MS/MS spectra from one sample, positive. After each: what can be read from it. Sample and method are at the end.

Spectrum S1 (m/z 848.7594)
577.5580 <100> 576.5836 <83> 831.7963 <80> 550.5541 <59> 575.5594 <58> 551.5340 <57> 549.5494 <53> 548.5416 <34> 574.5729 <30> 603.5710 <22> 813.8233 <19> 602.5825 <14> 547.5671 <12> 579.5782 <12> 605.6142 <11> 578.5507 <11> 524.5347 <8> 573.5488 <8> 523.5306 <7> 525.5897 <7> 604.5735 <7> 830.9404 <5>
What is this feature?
Composition C53H100NO6+; not identified further. The selected precursor is its M+2 isotope peak. It comes off at 27.2 min.

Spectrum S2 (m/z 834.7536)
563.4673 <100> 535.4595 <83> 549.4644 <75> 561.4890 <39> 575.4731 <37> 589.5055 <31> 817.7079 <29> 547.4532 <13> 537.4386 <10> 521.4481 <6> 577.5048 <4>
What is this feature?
Composition C52H100NO6+; not identified further. Likely class: Glycerolipids. A better scan would help confirm this. Estimated probability 0.97. It comes off at 27.2 min.
Peak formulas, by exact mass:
  589.5055 = C37H67NO4+•
  563.4673 = C35H63O5+
  561.4890 = C36H65O4+
  537.4386 = C32H59NO5+•
  535.4595 = C33H61NO4+•

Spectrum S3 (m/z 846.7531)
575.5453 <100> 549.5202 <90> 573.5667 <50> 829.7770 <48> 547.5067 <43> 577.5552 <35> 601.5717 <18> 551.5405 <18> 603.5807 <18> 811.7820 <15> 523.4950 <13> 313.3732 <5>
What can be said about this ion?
Ion formula probably C53H100NO6+. It comes off at 27.3 min.

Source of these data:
Organism or sample type: Homo sapiens
Mass spectrometer: LTQ Orbitrap Velos
Run details: time: 24 h post infection; strain: Huh7 cell line; material: cultured cells (lipid extract); method: positive ion mode lipidomics, LC-MS/MS; treatment: Zika virus infection
Title: A global lipid map defines a network essential for Zika virus replication
